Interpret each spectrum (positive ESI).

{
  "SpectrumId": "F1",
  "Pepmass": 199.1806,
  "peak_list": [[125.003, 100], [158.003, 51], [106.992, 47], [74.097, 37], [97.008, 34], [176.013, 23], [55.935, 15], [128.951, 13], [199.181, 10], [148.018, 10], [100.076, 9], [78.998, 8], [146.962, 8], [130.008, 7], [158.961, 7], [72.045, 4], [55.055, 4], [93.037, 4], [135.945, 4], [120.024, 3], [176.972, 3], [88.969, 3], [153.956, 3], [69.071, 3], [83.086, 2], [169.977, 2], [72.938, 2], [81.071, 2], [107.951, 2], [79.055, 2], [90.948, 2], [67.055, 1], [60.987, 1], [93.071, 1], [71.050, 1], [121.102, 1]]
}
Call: Ion formula probably C11H23N2O+. This scan alone may not settle the call. Some main peaks are unassigned, so the spectrum may be mixed. Observed at 5.5 min.

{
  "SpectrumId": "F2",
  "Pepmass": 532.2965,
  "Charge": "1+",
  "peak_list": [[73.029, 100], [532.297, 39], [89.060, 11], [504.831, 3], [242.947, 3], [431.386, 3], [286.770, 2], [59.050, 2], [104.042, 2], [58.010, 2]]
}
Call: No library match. Candidate ion formulas, none certain: C22H46NO13+ (54% of fragment height). Observed at 5.5 min.

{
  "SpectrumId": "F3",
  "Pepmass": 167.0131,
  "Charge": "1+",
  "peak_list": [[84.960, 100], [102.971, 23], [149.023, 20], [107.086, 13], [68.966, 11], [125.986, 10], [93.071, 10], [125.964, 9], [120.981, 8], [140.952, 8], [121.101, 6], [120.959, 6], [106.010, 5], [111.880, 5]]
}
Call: Reads as inorganic or metal-containing ion. This scan alone may not settle the call. Observed at 5.5 min.

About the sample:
Mass spectrometer: Q Exactive
Preparation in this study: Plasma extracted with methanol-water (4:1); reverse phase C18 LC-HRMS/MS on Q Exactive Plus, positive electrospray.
Run type: pooled QC
Method: C18 positive, Q Exactive Plus
Study: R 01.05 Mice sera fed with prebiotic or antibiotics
